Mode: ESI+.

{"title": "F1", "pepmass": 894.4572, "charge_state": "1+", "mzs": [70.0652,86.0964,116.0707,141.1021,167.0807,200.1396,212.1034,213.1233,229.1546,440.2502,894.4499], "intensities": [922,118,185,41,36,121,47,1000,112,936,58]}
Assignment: Small ions: 116.0707 C5H10NO2+, 86.0964 C5H12N+, 70.0652 C4H8N+. Formula: undetermined. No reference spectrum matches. Retention 189 s.

{"title": "F2", "pepmass": 316.2121, "mzs": [60.0446,62.0603,70.0652,81.0698,84.0808,86.0964,102.0913,115.0388,116.0706,123.1168,128.1068,173.1284,201.1235,316.2120], "intensities": [45,54,221,117,86,192,1000,55,482,181,53,158,63,802], "annotation": ["C2H6NO+","C2H8NO+","C4H8N+","C6H9+","C5H10N+","C5H12N+","C5H12NO+","C5H7O3+","C5H10NO2+","C9H15+ (C7H15NO5 lost)","C7H14NO+ (C9H16O4 lost)","","","C16H30NO5+ (precursor)"]}
Assignment: C16H30NO5+; most likely C16H29NO5 as [M+H]+. No structure assigned. This scan alone may not settle the call. (p = 0.86). Retention 179 s.
Ranked candidates for C16H29NO5 [M+H]+: 0.08 COC(=O)CCC(=O)OCCN1C(C)(C)CC(O)CC1(C)C; 0.03 CC1(C)CC(OC(=O)CCCC(=O)O)CC(C)(C)N1CCO (in silico); 0.03 COC(=O)CCC(=O)OC1CC(C)(C)N(CCO)C(C)(C)C1 (in silico); 0.86 none of these

{"title": "F3", "pepmass": 329.1822, "charge_state": "1+", "mzs": [70.0652,72.0810,98.9842,141.1024,152.0708,167.0817,186.1241,198.0756,212.1032,214.1181,215.1034,232.1290,312.1552,329.1819], "intensities": [1000,89,102,55,78,72,63,56,168,56,45,96,81,624], "annotation": ["C4H8N+","C4H10N+","","C7H13N2O+ (C7H12N2O4 lost)","C8H10NO2+ (C6H15N3O3 lost)","C8H11N2O2+ (C6H14N2O3 lost)","C8H16N3O2+ (C6H9NO3 lost)","C9H12NO4+ (C5H13N3O lost)","C9H14N3O3+ (C5H11NO2 lost)","C9H16N3O3+ (C5H9NO2 lost)","C9H15N2O4+ (C5H10N2O lost)","C9H18N3O4+ (C5H7NO lost)","C14H22N3O5+ (NH3 lost)","C14H25N4O5+ (precursor)"]}
Assignment: Likely Pro-Asn-Val, CC(C)C(NC(=O)C(CC(N)=O)NC(=O)C1CCCN1)C(=O)O or a close isomer (C14H24N4O5, [M+H]+). Likely class: Carboxylic acids and derivatives. (p = 0.79). Retention 142 s.
Ranked candidates for C14H24N4O5 [M+H]+: 0.79 Pro-Asn-Val, CC(C)C(NC(=O)C(CC(N)=O)NC(=O)C1CCCN1)C(=O)O; 0.21 none of these

{"title": "F4", "pepmass": 456.3182, "charge_state": "1+", "mzs": [70.0652,72.0808,84.0807,86.0965,116.0706,129.1024,171.1492,213.1232,230.1135,411.2597,456.3232], "intensities": [895,207,198,91,256,104,39,1000,111,353,218], "annotation": ["C4H8N+","C4H10N+","C5H10N+","C5H12N+","C5H10NO2+","C6H13N2O+","","C10H17N2O3+","C9H16N3O4+","C20H35N4O5+ (C2H7N lost)","C22H42N5O5+ (precursor)"]}
Assignment: Best ion formula, uncertain: C22H42N5O5+. (p = 0.51). Retention 180 s.

{"title": "F5", "pepmass": 295.1653, "charge_state": "1+", "mzs": [69.0700,70.0651,84.0443,86.0964,120.0808,136.0757,166.0862,182.0809,231.1124,277.1180,295.1647], "intensities": [81,61,130,1000,227,43,103,63,74,142,99], "annotation": ["C5H9+","C4H8N+","C4H6NO+","C5H12N+","C8H10N+ (C7H13NO4 lost)","C8H10NO+ (C7H13NO3 lost)","C9H12NO2+ (C6H11NO2 lost)","C9H12NO3+ (C6H11NO lost)","C13H15N2O2+ (C2H8O2 lost)","","C15H23N2O4+ (precursor)"]}
Assignment: Tentatively H-Leu-Tyr-OH, CC(C)CC(N)C(=O)NC(Cc1ccc(O)cc1)C(=O)O or a related isomer (C15H22N2O4, [M+H]+). Likely class: Carboxylic acids and derivatives. (p = 0.56). Retention 172 s.
Ranked candidates for C15H22N2O4 [M+H]+: 0.56 H-Leu-Tyr-OH, CC(C)CC(N)C(=O)NC(Cc1ccc(O)cc1)C(=O)O; 0.11 Ile-Tyr, CCC(C)C(N)C(=O)NC(Cc1ccc(O)cc1)C(=O)O; 0.33 none of these

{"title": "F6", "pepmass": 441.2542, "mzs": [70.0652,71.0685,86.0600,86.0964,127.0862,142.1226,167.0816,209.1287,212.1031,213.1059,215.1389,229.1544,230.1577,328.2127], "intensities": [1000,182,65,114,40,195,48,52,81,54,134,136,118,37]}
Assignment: Small ions: 142.1226 C8H16NO+, 86.0964 C5H12N+, 86.0600 C4H8NO+, 70.0652 C4H8N+. Formula: undetermined. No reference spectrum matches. Retention 254 s.

{"title": "F7", "pepmass": 358.1609, "charge_state": "1+", "mzs": [70.0652,74.0236,84.0444,86.0964,88.0393,104.0528,116.0342,129.0658,134.0448,150.0583,181.0972,197.1284,209.0919,225.1232], "intensities": [584,166,517,825,281,72,137,61,1000,294,160,387,120,157], "annotation": ["C4H8N+","C2H4NO2+","C4H6NO+","C5H12N+","C3H6NO2+","","C4H6NO3+","C5H9N2O2+","C4H8NO4+","","C9H13N2O2+ (C6H11NO5 lost)","C10H17N2O2+ (C5H7NO5 lost)","C10H13N2O3+ (C5H11NO4 lost)","C11H17N2O3+ (C4H7NO4 lost)"]}
Assignment: C15H24N3O7+; most likely C15H23N3O7 as [M+H]+. No structure assigned. (p = 0.89). Retention 178 s.
Ranked candidates: 0.16 CC(C)CC(NC(=O)C1CCC(=O)N1)C(=O)NC(CC(=O)O)C(=O)O as [M+H]+ (in silico); 0.04 Glu-Leu-Asp, CC(C)CC(NC(=O)C(N)CCC(=O)O)C(=O)NC(CC(=O)O)C(=O)O as [M+H-H2O]+; 0.80 none of these

{"title": "F8", "pepmass": 378.2029, "mzs": [56.0498,70.0652,72.0808,86.0964,91.0542,110.0714,116.0707,136.0758,169.1335,197.1288,235.1443,263.1392,279.1339,378.2020], "intensities": [33,1000,280,88,33,48,618,669,51,38,182,246,149,375], "annotation": ["","C4H8N+","C4H10N+","C5H12N+","","C5H8N3+","C5H10NO2+","C8H10NO+","C9H17N2O+","","C13H19N2O2+ (C6H9NO3 lost)","C14H19N2O3+ (C5H9NO2 lost)","C14H19N2O4+ (C5H9NO lost)","C19H28N3O5+ (precursor)"]}
Assignment: Tentatively Tyr-Val-Pro, CC(C)C(NC(=O)C(N)Cc1ccc(O)cc1)C(=O)N1CCCC1C(=O)O or a related isomer (C19H27N3O5, [M+H]+). Likely class: Carboxylic acids and derivatives. (p = 0.52). Retention 205 s.
Ranked candidates for C19H27N3O5 [M+H]+: 0.27 Val-Tyr-Pro, CC(C)C(N)C(=O)NC(Cc1ccc(O)cc1)C(=O)N1CCCC1C(=O)O; 0.20 Tyr-Val-Pro, CC(C)C(NC(=O)C(N)Cc1ccc(O)cc1)C(=O)N1CCCC1C(=O)O; 0.53 none of these

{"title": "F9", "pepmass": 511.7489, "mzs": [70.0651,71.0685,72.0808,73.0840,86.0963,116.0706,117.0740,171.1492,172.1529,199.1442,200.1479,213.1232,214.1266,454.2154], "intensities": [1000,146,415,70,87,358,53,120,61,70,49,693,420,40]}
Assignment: Small ions: 171.1492 C9H19N2O+, 116.0706 C5H10NO2+, 86.0963 C5H12N+, 72.0808 C4H10N+, 70.0651 C4H8N+. Formula: undetermined. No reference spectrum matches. Retention 231 s.

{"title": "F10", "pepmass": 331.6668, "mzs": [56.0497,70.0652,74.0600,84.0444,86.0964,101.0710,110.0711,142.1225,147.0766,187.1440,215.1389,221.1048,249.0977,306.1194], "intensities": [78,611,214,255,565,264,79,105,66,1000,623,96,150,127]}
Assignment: Small ions: 110.0711 C5H8N3+, 101.0710 C4H9N2O+, 86.0964 C5H12N+, 84.0444 C4H6NO+, 74.0600 C3H8NO+, 70.0652 C4H8N+, 56.0497 C3H6N+. Formula: undetermined. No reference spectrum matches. Retention 193 s.

{"title": "F11", "pepmass": 286.1763, "mzs": [70.0651,72.0807,86.0964,116.0705,127.0870,143.1178,155.0815,171.1127,286.1761], "intensities": [504,68,457,1000,42,321,33,68,36], "annotation": ["C4H8N+","C4H10N+","C5H12N+","C5H10NO2+ (C8H14N2O2 lost)","C6H11N2O+ (C7H13NO3 lost)","C7H15N2O+ (C6H9NO3 lost)","","C8H15N2O2+ (C5H9NO2 lost)","C13H24N3O4+ (precursor)"]}
Assignment: Tentatively Ala-Val-Pro, CC(N)C(=O)NC(C(=O)N1CCCC1C(=O)O)C(C)C or a related isomer (C13H23N3O4, [M+H]+). Likely class: Carboxylic acids and derivatives. (p = 0.50). Retention 197 s.
Ranked candidates for C13H23N3O4 [M+H]+: 0.50 Ala-Val-Pro, CC(N)C(=O)NC(C(=O)N1CCCC1C(=O)O)C(C)C; 0.04 Val-Ala-Pro, CC(NC(=O)C(N)C(C)C)C(=O)N1CCCC1C(=O)O; 0.04 CC(C)CC(N)C(=O)NCC(=O)N1CCCC1C(=O)O; 0.42 none of these

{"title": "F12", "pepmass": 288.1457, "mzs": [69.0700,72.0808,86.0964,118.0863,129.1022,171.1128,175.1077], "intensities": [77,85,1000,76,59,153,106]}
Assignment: Formula candidates: C14H18N5O2+, score 0.53. Top candidate: [M+H]+ of C14H17N5O2. Assuming C14H18N5O2+: assigned ions: 171.1128 C8H15N2O2+, 129.1022 C6H13N2O+, 118.0863 C5H12NO2+, 86.0964 C5H12N+, 72.0808 C4H10N+, 69.0700 C5H9+. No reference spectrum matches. Retention 201 s.

{"title": "F13", "pepmass": 540.2433, "mzs": [69.0699,70.0288,84.0443,86.0964,130.0499,170.0446,199.0712,199.1805,216.0977,227.0660,244.0925,329.1817,442.2644,540.2421], "intensities": [50,69,87,907,158,140,191,70,108,78,154,111,104,1000], "annotation": ["C5H9+","C3H4NO+","C4H6NO+","C5H12N+","C5H8NO3+","","C8H11N2O4+","C11H23N2O+","C8H14N3O4+","C9H11N2O5+","C9H14N3O5+","","C20H36N5O6+ (H3PO4 lost)","C20H39N5O10P+ (precursor)"]}
Assignment: C20H39N5O10P+; most likely C20H38N5O10P as [M+H]+. No structure assigned. (p = 0.82). Retention 177 s.

{"title": "F14", "pepmass": 997.5102, "charge_state": "1+", "mzs": [70.0652,84.0444,110.0713,155.0926,181.0973,191.0812,209.0921,217.1186,266.1242,314.1706,346.1502,363.1761,474.2092,997.5101], "intensities": [600,107,759,172,207,423,91,131,113,138,226,250,225,1000], "annotation": ["C4H8N+","C4H6NO+","C5H8N3+","C6H11N4O+","C9H13N2O2+","C10H11N2O2+","C10H13N2O3+","","","C14H24N3O5+","","","","C46H69N12O13+ (precursor)"]}
Assignment: Best ion formula, uncertain: C46H69N12O13+. (p = 0.76). Retention 225 s.

{"title": "F15", "pepmass": 358.1440, "mzs": [70.0652,74.0236,84.0444,86.0964,88.0393,104.0530,116.0342,129.0659,134.0447,150.0584,181.0974,197.1284,209.0920,225.1232], "intensities": [327,159,408,773,272,41,135,67,1000,151,69,370,51,156], "annotation": ["C4H8N+","C2H4NO2+","C4H6NO+","C5H12N+","C3H6NO2+","C4H10NS+","C4H6NO3+","C5H9N2O2+","C4H8NO4+","C5H12NO2S+","C9H13N2O2+ (C6H11NO3S lost)","C10H17N2O2+ (C5H7NO3S lost)","C10H13N2O3+ (C5H11NO2S lost)","C11H17N2O3+ (C4H7NO2S lost)"]}
Assignment: C15H24N3O5S+; most likely C15H23N3O5S as [M+H]+. No structure assigned. This scan alone may not settle the call. (p = 0.78). Retention 180 s.
Ranked candidates: 0.10 Glu-Pro-Met, CSCCC(NC(=O)C1CCCN1C(=O)C(N)CCC(=O)O)C(=O)O as [M+H-H2O]+; 0.10 CSCCC(NC(=O)C1CCCN1C(=O)C1CCC(=O)N1)C(=O)O as [M+H]+ (in silico); 0.80 none of these

{"title": "F16", "pepmass": 314.1714, "charge_state": "1+", "mzs": [70.0652,72.0808,84.0444,86.0964,90.0550,98.0601,126.0550,197.1284,215.1387,217.1181,225.1235,314.1709], "intensities": [1000,31,103,203,150,52,41,122,39,273,59,463], "annotation": ["C4H8N+","","C4H6NO+","C5H12N+","C3H8NO2+","C5H8NO+","C6H8NO2+ (C8H16N2O3 lost)","C10H17N2O2+ (C4H7NO3 lost)","","C9H17N2O4+ (C5H7NO lost)","C11H17N2O3+ (C3H7NO2 lost)","C14H24N3O5+ (precursor)"]}
Assignment: Best ion formula, uncertain: C14H24N3O5+. May be an in-source fragment. (p = 0.58). Retention 204 s.

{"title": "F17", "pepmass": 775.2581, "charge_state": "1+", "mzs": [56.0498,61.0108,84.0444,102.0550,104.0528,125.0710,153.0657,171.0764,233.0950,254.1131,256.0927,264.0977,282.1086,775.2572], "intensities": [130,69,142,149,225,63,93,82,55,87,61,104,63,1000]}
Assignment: Small ions: 171.0764 C7H11N2O3+, 153.0657 C7H9N2O2+, 125.0710 C6H9N2O+, 102.0550 C4H8NO2+, 84.0444 C4H6NO+, 56.0498 C3H6N+. Formula: undetermined. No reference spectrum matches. Retention 182 s.

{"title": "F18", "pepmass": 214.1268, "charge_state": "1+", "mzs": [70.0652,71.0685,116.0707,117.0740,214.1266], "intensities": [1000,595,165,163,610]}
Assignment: C10H17N2O3+; most likely C10H16N2O3 as [M+H]+. No structure assigned. Likely class: Carboxylic acids and derivatives. The selected precursor is its M+1 isotope peak. (p = 0.84). Retention 180 s.

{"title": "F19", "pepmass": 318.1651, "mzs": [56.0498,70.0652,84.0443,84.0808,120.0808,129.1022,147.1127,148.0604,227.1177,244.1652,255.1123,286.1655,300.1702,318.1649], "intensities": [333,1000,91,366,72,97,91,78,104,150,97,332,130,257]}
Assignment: Neutral losses: C2H2O3 to 244.1652. Small ions: 147.1127 C6H15N2O2+, 129.1022 C6H13N2O+, 120.0808 C8H10N+, 84.0808 C5H10N+, 84.0443 C4H6NO+, 70.0652 C4H8N+, 56.0498 C3H6N+. Formula: undetermined. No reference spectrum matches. Retention 199 s.

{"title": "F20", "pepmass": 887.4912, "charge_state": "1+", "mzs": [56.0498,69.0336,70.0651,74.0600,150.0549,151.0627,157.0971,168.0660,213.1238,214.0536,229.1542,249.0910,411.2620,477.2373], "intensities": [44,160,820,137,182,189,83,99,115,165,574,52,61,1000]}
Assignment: Small ions: 168.0660 C8H10NO3+, 157.0971 C7H13N2O2+, 74.0600 C3H8NO+, 70.0651 C4H8N+, 69.0336 C4H5O+. Formula: undetermined. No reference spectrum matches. Retention 185 s.

{"title": "F21", "pepmass": 221.0923, "charge_state": "1+", "mzs": [57.0701,70.0651,94.0650,130.0652,132.0444,157.0760,158.0600,161.0960,165.0548,175.0866,221.0921], "intensities": [33,30,33,283,183,137,491,40,38,1000,268], "annotation": ["","","","C9H8N+ (C2H5NO3 lost)","C8H6NO+ (C3H7NO2 lost)","C10H9N2+ (CH2O2 + H2O lost)","C10H8NO+ (CH5NO2 lost)","","","C10H11N2O+ (CH2O2 lost)","C11H13N2O3+ (precursor)"]}
Assignment: [M+H]+ of C11H12N2O3; best candidate, uncertain: Oxindolylalanine, NC(CC1C(=O)Nc2ccccc21)C(=O)O. Likely class: Indoles and derivatives. (p = 0.64). Retention 145 s.
Ranked candidates for C11H12N2O3 [M+H]+: 0.64 Oxindolylalanine, NC(CC1C(=O)Nc2ccccc21)C(=O)O; 0.04 O=C(O)C1CC2c3ccccc3NOC2N1; 0.04 2-(3-amino-2-oxo-3,4-dihydro-1H-quinolin-4-yl)acetic acid, NC1C(=O)Nc2ccccc2C1CC(=O)O; 0.03 O=C(O)C1CC2(O)c3ccccc3NC2N1; 0.25 none of these

{"title": "F22", "pepmass": 1105.6633, "charge_state": "1+", "mzs": [70.0652,72.0808,86.0964,130.0500,147.0764,169.1335,183.1491,211.1438,227.1031,244.1289,553.3343], "intensities": [768,134,84,97,251,37,100,147,51,705,1000], "annotation": ["C4H8N+","C4H10N+","C5H12N+","C5H8NO3+","C5H11N2O3+","","C10H19N2O+","C11H19N2O2+","","C10H18N3O4+",""]}
Assignment: The ion is C52H89N12O14+. (p = 0.94). Retention 226 s.

{"title": "F23", "pepmass": 503.2718, "charge_state": "1+", "mzs": [70.0652,72.0809,84.0444,84.0809,86.0964,102.0551,129.1027,132.1019,197.1282,215.1389,243.1335,261.1438,372.1779,503.2698], "intensities": [264,41,263,72,1000,184,48,146,150,175,235,141,59,795], "annotation": ["C4H8N+","C4H10N+","C4H6NO+","C5H10N+","C5H12N+","C4H8NO2+","C6H13N2O+","C6H14NO2+","C10H17N2O2+","C10H19N2O3+","C11H19N2O4+","C11H21N2O5+","","C22H39N4O9+ (precursor)"]}
Assignment: Tentatively CC(C)CC(N)C(=O)NC(CCC(=O)O)C(=O)NC(CCC(=O)O)C(=O)NC(CC(C)C)C(=O)O or a related isomer (C22H38N4O9, [M+H]+). Likely class: Polypeptides. (p = 0.52). Retention 233 s.
Ranked candidates for C22H38N4O9 [M+H]+: 0.34 CC(C)CC(N)C(=O)NC(CCC(=O)O)C(=O)NC(CCC(=O)O)C(=O)NC(CC(C)C)C(=O)O; 0.66 none of these

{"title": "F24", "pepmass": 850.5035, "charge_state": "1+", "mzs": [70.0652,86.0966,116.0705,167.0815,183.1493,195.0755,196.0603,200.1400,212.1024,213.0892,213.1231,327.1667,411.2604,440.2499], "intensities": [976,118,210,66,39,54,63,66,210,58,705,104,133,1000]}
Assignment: Small ions: 167.0815 C8H11N2O2+, 116.0705 C5H10NO2+, 86.0966 C5H12N+, 70.0652 C4H8N+. Formula: undetermined. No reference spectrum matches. Retention 182 s.

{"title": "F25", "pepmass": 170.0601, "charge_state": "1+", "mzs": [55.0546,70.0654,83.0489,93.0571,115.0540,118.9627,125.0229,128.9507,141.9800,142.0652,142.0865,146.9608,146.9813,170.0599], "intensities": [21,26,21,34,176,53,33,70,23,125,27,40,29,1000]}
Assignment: The ion is C11H8NO+. Retention 151 s.

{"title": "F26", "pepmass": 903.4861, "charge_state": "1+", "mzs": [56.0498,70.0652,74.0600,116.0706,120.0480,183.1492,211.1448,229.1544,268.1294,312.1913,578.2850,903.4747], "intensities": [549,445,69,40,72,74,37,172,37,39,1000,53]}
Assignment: Small ions: 74.0600 C3H8NO+, 70.0652 C4H8N+, 56.0498 C3H6N+. Formula: undetermined. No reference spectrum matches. Retention 199 s.

{"title": "F27", "pepmass": 552.2780, "charge_state": "1+", "mzs": [56.0497,86.0964,93.0448,110.0713,156.0768,185.0920,209.1035,213.0869,227.1136,552.2778], "intensities": [35,85,30,1000,36,170,59,182,190,900], "annotation": ["","C5H12N+","","C5H8N3+","","C8H13N2O3+","C9H13N4O2+","C9H13N2O4+","C9H15N4O3+","C24H38N7O8+ (precursor)"]}
Assignment: Best ion formula, uncertain: C24H38N7O8+. Likely class: Polypeptides. (p = 0.82). Retention 178 s.

{"title": "F28", "pepmass": 261.1447, "mzs": [70.0651,84.0443,86.0964,91.0543,98.0600,107.0491,113.0709,119.0491,132.1018,136.0756,147.0438,154.0734,155.0814,233.1281], "intensities": [1000,114,232,61,335,521,82,97,130,994,48,126,155,88], "annotation": ["C4H8N+ (C7H13NO5 lost)","C4H6NO+ (C7H15NO4 lost)","C5H12N+ (C6H9NO5 lost)","C7H7+ (C4H14N2O5 lost)","C5H8NO+ (C6H13NO4 lost)","C7H7O+ (C4H14N2O4 lost)","C5H9N2O+ (C6H12O4 lost)","C8H7O+ (C3H14N2O4 lost)","C6H14NO2+ (C5H7NO3 lost)","C8H10NO+ (C3H11NO4 lost)","C9H7O2+ (C2H14N2O3 lost)","C7H10N2O2+•","C7H11N2O2+ (C4H10O3 lost)",""]}
Assignment: Tentatively gamma-Glutamylleucine, CC(C)CC(NC(=O)CCC(N)C(=O)O)C(=O)O or a related isomer (C11H20N2O5, [M+H]+). Likely class: Carboxylic acids and derivatives. (p = 0.67). Retention 176 s.
Ranked candidates for C11H20N2O5 [M+H]+: 0.22 gamma-Glutamylleucine, CC(C)CC(NC(=O)CCC(N)C(=O)O)C(=O)O; 0.05 gamma-Glu-Ile, CCC(C)C(NC(=O)CCC(N)C(=O)O)C(=O)O; 0.73 none of these

{"title": "F29", "pepmass": 560.3295, "mzs": [70.0652,72.0809,86.0964,102.0552,120.0808,132.1020,141.1023,169.0972,185.1650,201.1235,213.1599,219.1339,245.1129,560.3300], "intensities": [577,288,1000,68,103,162,102,83,261,55,92,62,182,619], "annotation": ["C4H8N+","C4H10N+","C5H12N+","C4H8NO2+","C8H10N+","C6H14NO2+","C7H13N2O+","C8H13N2O2+","C10H21N2O+","C9H17N2O3+","C11H21N2O2+","C9H19N2O4+","C10H17N2O5+","C25H46N5O9+ (precursor)"]}
Assignment: C25H46N5O9+; most likely C25H45N5O9 as [M+H]+. No structure assigned. Likely class: Carboxylic acids and derivatives. (p = 0.89). Retention 236 s.

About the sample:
Organism: Pseudomonas aeruginosa
Acquired on: Q Exactive
Medium: Lysogeny Broth (LB)
Strain: isolate VVP3
Extract: ethyl acetate then methanol
Health: cystic fibrosis clinical isolate
Material: culture
Study: P aeruginosa specialized metabolome
